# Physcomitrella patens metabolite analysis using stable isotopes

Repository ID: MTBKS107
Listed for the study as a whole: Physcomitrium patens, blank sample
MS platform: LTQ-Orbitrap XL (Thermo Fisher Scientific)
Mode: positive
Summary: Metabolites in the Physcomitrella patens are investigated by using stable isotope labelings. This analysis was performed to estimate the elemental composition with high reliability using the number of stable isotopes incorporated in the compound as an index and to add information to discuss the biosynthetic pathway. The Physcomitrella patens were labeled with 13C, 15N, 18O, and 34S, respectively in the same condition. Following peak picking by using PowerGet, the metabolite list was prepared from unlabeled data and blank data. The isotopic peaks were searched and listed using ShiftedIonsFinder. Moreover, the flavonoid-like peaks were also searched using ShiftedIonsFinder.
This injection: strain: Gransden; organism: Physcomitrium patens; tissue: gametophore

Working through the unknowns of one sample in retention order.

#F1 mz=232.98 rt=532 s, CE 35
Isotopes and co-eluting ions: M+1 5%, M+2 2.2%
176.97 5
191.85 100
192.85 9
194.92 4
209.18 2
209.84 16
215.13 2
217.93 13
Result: Reads as inorganic or metal-containing ion. Confidence 0.65.

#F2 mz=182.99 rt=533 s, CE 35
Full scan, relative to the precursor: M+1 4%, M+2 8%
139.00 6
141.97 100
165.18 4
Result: Reads as inorganic or metal-containing ion. Confidence 0.65.

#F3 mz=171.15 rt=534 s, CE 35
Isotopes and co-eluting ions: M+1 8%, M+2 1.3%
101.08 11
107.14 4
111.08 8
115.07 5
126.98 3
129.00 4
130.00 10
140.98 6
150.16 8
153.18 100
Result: The ion is C9H19N2O+. A better scan would help confirm this.

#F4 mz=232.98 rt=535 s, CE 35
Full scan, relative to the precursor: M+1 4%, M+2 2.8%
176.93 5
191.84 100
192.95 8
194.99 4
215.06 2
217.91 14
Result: Reads as inorganic or metal-containing ion. Confidence 0.65.

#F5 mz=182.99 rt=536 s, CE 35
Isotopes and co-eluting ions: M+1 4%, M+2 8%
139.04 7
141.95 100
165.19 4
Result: Reads as inorganic or metal-containing ion. Confidence 0.65.

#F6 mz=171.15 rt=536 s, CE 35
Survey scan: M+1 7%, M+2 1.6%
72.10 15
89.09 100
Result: The ion is C9H19N2O+. A better scan would help confirm this.

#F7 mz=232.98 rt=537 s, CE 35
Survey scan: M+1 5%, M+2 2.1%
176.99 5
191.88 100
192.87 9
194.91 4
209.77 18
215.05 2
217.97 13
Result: Reads as inorganic or metal-containing ion. A better scan would help confirm this. Confidence 0.78.

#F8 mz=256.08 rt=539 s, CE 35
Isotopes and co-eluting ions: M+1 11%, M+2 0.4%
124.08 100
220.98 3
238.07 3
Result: Best ion formula, uncertain: C11H14NO6+. A better scan would help confirm this.
